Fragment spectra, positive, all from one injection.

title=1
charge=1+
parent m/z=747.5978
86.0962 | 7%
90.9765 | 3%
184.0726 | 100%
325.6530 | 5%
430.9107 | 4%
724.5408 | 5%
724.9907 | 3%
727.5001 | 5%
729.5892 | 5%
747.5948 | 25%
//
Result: Candidate ion formulas, none certain: C41H84N2O7P+, score 0.33. Fragments with one fitting formula: 86.0962 C5H12N+. Eluted at 787 s.

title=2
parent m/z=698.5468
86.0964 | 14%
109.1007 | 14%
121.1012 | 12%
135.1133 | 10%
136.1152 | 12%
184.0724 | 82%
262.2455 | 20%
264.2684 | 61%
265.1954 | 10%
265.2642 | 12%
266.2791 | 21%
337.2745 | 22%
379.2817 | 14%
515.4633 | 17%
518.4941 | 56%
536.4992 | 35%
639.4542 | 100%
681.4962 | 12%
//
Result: Fragments with one fitting formula: 121.1012 C9H13+, 109.1007 C8H13+, 86.0964 C5H12N+. Eluted at 772 s.

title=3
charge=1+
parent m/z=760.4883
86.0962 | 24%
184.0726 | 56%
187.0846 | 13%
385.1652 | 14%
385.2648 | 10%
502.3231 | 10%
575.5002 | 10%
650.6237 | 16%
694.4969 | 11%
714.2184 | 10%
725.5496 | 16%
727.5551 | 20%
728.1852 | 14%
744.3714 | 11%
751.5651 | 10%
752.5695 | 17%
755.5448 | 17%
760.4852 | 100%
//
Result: Ion formula probably C41H72NNaO8P+. Eluted at 814 s.

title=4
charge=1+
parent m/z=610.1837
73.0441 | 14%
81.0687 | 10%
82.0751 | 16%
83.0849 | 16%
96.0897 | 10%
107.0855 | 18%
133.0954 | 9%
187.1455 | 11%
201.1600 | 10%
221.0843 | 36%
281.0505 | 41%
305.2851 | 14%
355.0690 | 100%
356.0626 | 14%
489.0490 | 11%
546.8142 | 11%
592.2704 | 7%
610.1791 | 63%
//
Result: Fragments with one fitting formula: 107.0855 C8H11+, 83.0849 C6H11+. Eluted at 834 s.

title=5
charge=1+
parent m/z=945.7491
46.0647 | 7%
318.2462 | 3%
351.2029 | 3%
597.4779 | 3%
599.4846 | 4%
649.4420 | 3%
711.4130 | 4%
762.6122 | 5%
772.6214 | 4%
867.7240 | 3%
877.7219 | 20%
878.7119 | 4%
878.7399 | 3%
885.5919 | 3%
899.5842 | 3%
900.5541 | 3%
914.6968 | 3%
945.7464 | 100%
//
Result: Fragments with one fitting formula: 46.0647 C2H8N+. Eluted at 768 s.

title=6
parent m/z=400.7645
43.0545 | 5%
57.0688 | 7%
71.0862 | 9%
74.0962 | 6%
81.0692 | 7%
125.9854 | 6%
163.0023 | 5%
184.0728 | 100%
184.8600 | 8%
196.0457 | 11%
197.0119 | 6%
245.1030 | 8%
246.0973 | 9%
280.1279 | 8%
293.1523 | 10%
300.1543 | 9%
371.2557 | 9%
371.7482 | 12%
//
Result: Fragments with one fitting formula: 81.0692 C6H9+, 74.0962 C4H12N+, 71.0862 C5H11+, 57.0688 C4H9+, 43.0545 C3H7+. Eluted at 810 s.

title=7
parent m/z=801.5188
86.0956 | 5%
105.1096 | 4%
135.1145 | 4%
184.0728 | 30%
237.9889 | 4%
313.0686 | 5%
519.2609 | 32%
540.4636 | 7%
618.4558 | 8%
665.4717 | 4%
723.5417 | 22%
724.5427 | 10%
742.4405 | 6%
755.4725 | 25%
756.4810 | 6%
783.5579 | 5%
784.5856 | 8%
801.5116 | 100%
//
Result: Neutral losses: C2H6O to 755.4725, C3H9N to 742.4405. Fragments with one fitting formula: 86.0956 C5H12N+. Eluted at 783 s.

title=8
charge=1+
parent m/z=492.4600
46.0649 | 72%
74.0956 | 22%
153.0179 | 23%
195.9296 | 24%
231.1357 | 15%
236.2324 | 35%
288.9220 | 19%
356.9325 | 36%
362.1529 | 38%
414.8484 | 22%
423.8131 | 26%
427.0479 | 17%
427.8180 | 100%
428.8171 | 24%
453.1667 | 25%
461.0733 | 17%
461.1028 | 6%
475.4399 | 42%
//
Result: Fragments with one fitting formula: 74.0956 C4H12N+, 46.0649 C2H8N+. Eluted at 782 s.

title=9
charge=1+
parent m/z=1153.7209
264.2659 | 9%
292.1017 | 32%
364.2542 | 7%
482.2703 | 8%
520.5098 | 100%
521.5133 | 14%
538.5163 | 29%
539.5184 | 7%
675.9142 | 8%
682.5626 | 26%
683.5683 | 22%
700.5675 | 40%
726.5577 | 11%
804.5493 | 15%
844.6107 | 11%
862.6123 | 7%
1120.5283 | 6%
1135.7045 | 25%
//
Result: Likely formula C57H104N2O21 ([M+H]+, ion C57H105N2O21+). Class: Sphingolipids. Eluted at 813 s.
Candidates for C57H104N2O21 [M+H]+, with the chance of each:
- GM3 d18:1/16:0, CCCCCCCCCCCCCC=CC(O)C(COC1OC(CO)C(OC2OC(CO)C(O)C(OC3(C(=O)O)CC(O)C(NC(C)=O)C(C(O)C(O)CO)O3)C2O)C(O)C1O)NC(=O)CCCCCCCCCCCCCCC (51%)
- GM3 d20:1/14:0, CCCCCCCCCCCCCCCC=CC(O)C(COC1OC(CO)C(OC2OC(CO)C(O)C(OC3(C(=O)O)CC(O)C(NC(C)=O)C(C(O)C(O)CO)O3)C2O)C(O)C1O)NC(=O)CCCCCCCCCCCCC (5%)
- CCCCCCCCCCCCCC=CC(O)C(COC1OC(CO)C(O)C(OC2OC(CO)C(O)C(OC3(C(=O)O)CC(O)C(NC(C)=O)C(C(O)C(O)CO)O3)C2O)C1O)NC(=O)CCCCCCCCCCCCCCC (3%)
- something else (41%)
Peak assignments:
- 292.1017 C11H18NO8+
- 482.2703 C32H36NO3+
- 682.5626 C40H76NO7+
- 700.5675 C40H78NO8+
- 804.5493 C42H78NO13+
- 844.6107 C46H86NO12+
- 862.6123 C42H88NO16+
- 1135.7045 C57H103N2O20+ loss of H2O

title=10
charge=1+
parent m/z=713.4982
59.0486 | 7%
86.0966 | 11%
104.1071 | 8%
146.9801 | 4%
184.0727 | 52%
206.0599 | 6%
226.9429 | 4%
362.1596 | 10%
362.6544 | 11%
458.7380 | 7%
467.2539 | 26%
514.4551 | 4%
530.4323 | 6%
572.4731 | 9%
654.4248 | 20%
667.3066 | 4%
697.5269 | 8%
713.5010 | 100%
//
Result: Neutral losses: C3H9N to 654.4248. Fragments with one fitting formula: 104.1071 C5H14NO+, 86.0966 C5H12N+, 59.0486 C3H7O+. Eluted at 778 s.

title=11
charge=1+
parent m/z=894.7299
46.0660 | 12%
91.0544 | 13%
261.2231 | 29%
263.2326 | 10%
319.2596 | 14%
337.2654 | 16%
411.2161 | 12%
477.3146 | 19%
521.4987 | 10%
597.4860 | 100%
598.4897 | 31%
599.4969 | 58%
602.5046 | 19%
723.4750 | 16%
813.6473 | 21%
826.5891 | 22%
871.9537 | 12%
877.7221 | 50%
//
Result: Fragments with one fitting formula: 91.0544 C7H7+, 46.0660 C2H8N+. Eluted at 768 s.

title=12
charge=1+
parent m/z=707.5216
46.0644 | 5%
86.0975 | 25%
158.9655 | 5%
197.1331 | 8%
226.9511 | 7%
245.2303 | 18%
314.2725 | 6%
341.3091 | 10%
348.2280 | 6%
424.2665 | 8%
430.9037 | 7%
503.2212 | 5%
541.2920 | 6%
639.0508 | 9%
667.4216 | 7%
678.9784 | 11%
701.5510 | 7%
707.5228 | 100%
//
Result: Fragments with one fitting formula: 86.0975 C5H12N+, 46.0644 C2H8N+. Eluted at 790 s.

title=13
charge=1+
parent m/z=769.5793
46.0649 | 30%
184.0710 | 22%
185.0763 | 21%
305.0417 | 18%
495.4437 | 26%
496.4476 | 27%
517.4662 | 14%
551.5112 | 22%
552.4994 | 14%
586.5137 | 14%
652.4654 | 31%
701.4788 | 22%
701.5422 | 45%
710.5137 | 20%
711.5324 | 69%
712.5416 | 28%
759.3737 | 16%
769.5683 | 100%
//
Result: Fragments with one fitting formula: 46.0649 C2H8N+. Eluted at 788 s.

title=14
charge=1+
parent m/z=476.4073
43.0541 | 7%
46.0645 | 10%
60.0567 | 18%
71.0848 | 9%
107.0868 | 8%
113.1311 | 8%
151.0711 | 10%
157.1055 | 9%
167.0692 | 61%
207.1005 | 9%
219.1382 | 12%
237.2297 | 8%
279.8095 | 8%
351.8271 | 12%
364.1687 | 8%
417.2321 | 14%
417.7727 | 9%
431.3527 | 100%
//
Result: Candidate ion formulas, none certain: C30H54NO3+, score 0.31. Fragments with one fitting formula: 113.1311 C8H17+, 71.0848 C5H11+, 46.0645 C2H8N+, 43.0541 C3H7+. Eluted at 799 s.

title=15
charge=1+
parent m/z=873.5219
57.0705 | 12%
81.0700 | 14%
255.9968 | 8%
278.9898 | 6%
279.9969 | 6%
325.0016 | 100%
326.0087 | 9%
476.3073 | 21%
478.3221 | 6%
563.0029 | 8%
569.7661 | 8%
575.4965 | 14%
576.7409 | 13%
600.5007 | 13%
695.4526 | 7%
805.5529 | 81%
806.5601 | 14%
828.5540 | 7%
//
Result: Fragments with one fitting formula: 81.0700 C6H9+, 57.0705 C4H9+. Eluted at 819 s.

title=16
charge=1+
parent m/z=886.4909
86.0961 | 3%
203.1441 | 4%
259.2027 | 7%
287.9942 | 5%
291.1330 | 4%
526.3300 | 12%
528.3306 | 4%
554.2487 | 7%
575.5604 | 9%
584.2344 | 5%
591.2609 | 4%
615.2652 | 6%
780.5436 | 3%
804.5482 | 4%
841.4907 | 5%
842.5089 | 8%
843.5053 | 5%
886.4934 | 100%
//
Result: Fragments with one fitting formula: 86.0961 C5H12N+. Eluted at 825 s.

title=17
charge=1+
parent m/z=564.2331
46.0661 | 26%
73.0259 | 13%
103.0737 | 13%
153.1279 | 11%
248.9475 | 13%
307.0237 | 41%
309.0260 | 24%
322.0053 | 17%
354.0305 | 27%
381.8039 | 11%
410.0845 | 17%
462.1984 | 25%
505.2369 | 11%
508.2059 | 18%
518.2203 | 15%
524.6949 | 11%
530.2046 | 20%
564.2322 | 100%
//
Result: Fragments with one fitting formula: 153.1279 C10H17O+, 46.0661 C2H8N+. Eluted at 797 s.

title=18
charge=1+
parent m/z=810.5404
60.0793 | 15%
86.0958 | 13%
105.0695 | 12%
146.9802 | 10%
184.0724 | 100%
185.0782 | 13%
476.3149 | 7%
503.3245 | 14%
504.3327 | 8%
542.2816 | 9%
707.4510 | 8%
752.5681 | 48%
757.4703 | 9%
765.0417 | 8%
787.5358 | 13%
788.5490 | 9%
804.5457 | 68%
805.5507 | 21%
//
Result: Fragments with one fitting formula: 105.0695 C8H9+, 86.0958 C5H12N+. Eluted at 816 s.

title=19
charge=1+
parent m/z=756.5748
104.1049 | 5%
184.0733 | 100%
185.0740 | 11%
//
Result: Tentatively the lipid SM 37:4;O3 (C42H79N2O7P, [M+H]+). What was isolated is the M+1 isotope of that ion. Eluted at 824 s.

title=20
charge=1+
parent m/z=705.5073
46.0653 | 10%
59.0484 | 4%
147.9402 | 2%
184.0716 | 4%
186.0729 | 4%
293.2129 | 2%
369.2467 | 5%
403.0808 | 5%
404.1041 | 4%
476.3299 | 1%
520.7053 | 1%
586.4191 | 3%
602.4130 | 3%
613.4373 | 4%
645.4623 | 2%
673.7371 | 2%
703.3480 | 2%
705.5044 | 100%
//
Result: Fragments with one fitting formula: 59.0484 C3H7O+, 46.0653 C2H8N+. Eluted at 771 s.

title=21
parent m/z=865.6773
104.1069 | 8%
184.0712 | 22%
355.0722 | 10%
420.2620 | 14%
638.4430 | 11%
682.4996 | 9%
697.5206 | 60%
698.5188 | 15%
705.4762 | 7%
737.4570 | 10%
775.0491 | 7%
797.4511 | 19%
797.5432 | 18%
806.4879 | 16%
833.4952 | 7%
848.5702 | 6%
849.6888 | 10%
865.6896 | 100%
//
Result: Tentatively the lipid PC O-42:6 (C50H90NO7P, [M+NH4]+). Eluted at 776 s.

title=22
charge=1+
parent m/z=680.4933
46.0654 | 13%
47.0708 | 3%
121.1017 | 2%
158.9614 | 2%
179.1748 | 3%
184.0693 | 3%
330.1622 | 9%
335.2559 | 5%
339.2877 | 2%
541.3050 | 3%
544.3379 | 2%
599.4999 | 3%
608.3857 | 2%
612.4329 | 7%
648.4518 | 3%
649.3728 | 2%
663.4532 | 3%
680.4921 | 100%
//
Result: Neutral losses: C5H8 to 612.4329. Fragments with one fitting formula: 121.1017 C9H13+, 46.0654 C2H8N+. Eluted at 770 s.

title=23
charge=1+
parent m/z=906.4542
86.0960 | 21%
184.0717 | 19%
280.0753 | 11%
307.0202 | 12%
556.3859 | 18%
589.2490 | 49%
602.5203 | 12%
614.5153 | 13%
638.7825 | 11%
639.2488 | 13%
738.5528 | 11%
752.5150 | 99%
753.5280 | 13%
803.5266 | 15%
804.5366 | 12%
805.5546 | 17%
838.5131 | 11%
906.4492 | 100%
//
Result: Fragments with one fitting formula: 86.0960 C5H12N+. Eluted at 798 s.

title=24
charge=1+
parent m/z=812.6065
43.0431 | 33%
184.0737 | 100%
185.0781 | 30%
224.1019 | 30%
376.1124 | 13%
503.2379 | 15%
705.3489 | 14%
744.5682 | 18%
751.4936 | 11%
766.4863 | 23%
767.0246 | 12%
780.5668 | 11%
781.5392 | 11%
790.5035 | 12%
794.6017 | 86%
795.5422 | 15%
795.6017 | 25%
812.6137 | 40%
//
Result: Ion formula probably C46H85NO8P+. What was isolated is the M+2 isotope of that ion. Eluted at 805 s.

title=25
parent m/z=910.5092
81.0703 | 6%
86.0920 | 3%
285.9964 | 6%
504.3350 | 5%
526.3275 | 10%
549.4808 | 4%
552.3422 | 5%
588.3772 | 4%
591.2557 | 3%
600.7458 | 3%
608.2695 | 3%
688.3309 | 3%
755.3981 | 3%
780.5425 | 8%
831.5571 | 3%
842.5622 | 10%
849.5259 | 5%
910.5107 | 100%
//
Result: Fragments with one fitting formula: 81.0703 C6H9+. Eluted at 834 s.

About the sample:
Sample origin: Homo sapiens
Acquired on: 6545 Q-TOF LC/MS
Method: reversed-phase LC
Dose: 5 uL injection
Title: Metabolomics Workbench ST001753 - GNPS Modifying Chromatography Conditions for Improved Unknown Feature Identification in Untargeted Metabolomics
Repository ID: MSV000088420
